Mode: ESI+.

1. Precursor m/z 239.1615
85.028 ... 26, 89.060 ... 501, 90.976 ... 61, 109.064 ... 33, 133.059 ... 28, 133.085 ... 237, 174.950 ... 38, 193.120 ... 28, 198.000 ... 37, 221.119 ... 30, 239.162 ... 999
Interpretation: Fragments with one fitting formula: 89.060 C4H9O2+. Commonly read as 89.060 (polyethylene glycol unit), though other structures fit. Ranked ion formulas (unconfirmed): C12H24NaO3+, score 0.10. Retention 336 s.

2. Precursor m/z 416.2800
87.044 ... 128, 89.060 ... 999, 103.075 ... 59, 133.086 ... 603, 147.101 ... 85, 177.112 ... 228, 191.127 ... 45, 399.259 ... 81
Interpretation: Fragments with one fitting formula: 133.086 C6H13O3+, 103.075 C5H11O2+, 89.060 C4H9O2+, 87.044 C4H7O2+. Commonly read as 133.086 (polyethylene glycol unit), 89.060 (polyethylene glycol unit), though other structures fit. Retention 269 s.

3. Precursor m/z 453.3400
87.044 ... 29 <C4H7O2+>, 89.060 ... 151, 100.112 ... 271 <C6H14N+>, 128.070 ... 25 <C6H10NO2+>, 133.085 ... 66, 139.086 ... 24 <C7H11N2O+>, 182.153 ... 75 <C11H20NO+>, 209.165 ... 250 <C12H21N2O+>, 210.149 ... 249 <C12H20NO2+>, 226.191 ... 105 <C12H24N3O+>, 326.280 ... 28 <C18H36N3O2+>, 336.227 ... 81 <C18H30N3O3+>, 435.332 ... 309 <C24H43N4O3+>, 453.343 ... 999 <C24H45N4O4+ precursor>
Interpretation: Tentative composition C24H45N4O4+. Estimated probability 0.78. Retention 277 s.
